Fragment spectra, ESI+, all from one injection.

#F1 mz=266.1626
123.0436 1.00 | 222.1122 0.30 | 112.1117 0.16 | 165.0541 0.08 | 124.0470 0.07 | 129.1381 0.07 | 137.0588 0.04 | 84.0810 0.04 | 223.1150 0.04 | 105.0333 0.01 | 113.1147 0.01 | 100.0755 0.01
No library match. No confident formula. By mass alone: 129.1381 C7H17N2+, 112.1117 C7H14N+. Eluted at 1.5 min.

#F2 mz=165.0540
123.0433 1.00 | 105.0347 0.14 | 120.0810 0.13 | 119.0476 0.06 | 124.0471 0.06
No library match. Ranked ion formulas (unconfirmed): C9H9O3+ 0.87. If C9H9O3+: peaks explained: 123.0433 C7H7O2+, 119.0476 C8H7O+. Precursor loses C2H2O to 123.0433. Eluted at 1.7 min.

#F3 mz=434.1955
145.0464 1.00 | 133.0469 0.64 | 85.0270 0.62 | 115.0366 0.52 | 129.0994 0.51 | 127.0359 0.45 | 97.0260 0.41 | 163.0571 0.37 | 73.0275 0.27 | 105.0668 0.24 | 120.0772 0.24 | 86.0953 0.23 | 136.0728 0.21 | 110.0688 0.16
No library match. No confident formula. By mass alone: 86.0953 C5H12N+, 73.0275 C3H5O2+. Possible markers: 86.0953 (leucine or isoleucine immonium). Eluted at 2.9 min.

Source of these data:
Organism or sample type: Solanum tuberosum
MS platform: maXis
Study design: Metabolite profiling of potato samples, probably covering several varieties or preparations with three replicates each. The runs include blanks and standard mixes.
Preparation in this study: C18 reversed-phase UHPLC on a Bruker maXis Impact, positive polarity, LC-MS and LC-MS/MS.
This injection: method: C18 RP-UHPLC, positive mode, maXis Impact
Dataset: Food potato 2018
